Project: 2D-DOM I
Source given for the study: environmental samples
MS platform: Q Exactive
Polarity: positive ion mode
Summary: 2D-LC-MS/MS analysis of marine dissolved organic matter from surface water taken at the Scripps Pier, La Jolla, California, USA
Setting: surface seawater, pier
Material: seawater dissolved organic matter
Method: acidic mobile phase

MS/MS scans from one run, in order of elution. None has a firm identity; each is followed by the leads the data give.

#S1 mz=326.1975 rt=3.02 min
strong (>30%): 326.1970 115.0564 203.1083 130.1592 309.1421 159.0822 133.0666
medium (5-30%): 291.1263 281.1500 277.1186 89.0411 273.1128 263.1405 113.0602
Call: By mass alone: 130.1592 C8H20N+, 113.0602 C6H9O2+. No confident formula. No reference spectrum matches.

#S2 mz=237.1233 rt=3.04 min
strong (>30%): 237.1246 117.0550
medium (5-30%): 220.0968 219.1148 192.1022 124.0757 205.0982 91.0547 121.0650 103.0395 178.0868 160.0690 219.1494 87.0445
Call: [M+H]+ of C12H16N2O3, probably Cyclobarbital, CCC1(C2=CCCCC2)C(=O)NC(=O)NC1=O. (p = 0.79).
Peaks:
87.0445 C4H7O2+ (loss of C8H10N2O)
91.0547 C7H7+ (loss of C5H10N2O3)
103.0395 C4H7O3+ (loss of C8H10N2)
117.0550 C5H9O3+ (loss of C7H8N2)
121.0650 C8H9O+ (loss of C4H8N2O2)
124.0757 C7H10NO+ (loss of C5H7NO2)
178.0868 C10H12NO2+ (loss of C2H5NO)
192.1022 C11H14NO2+ (loss of CH3NO)
205.0982 C11H13N2O2+ (loss of CH4O)
220.0968 C12H14NO3+ (loss of NH3)
237.1246 C12H17N2O3+ (precursor)
Chance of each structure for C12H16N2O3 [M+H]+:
0.79 Cyclobarbital, CCC1(C2=CCCCC2)C(=O)NC(=O)NC1=O
0.03 2,5-diamino-1-(4-hydroxyphenyl)hexane-3,4-dione, CC(N)C(=O)C(=O)C(N)Cc1ccc(O)cc1
0.18 not listed

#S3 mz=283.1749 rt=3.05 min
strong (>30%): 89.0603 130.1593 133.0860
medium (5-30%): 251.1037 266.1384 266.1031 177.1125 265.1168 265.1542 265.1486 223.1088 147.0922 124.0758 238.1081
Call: [M+H]+ of C12H26O7; best candidate, uncertain: Hexaethylene glycol, OCCOCCOCCOCCOCCOCCO. (p = 0.62).
Peaks:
89.0603 C4H9O2+ (loss of C8H18O5)
133.0860 C6H13O3+ (loss of C6H14O4)
177.1125 C8H17O4+ (loss of C4H10O3)
Chance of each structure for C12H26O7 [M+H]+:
0.62 Hexaethylene glycol, OCCOCCOCCOCCOCCOCCO
0.38 not listed
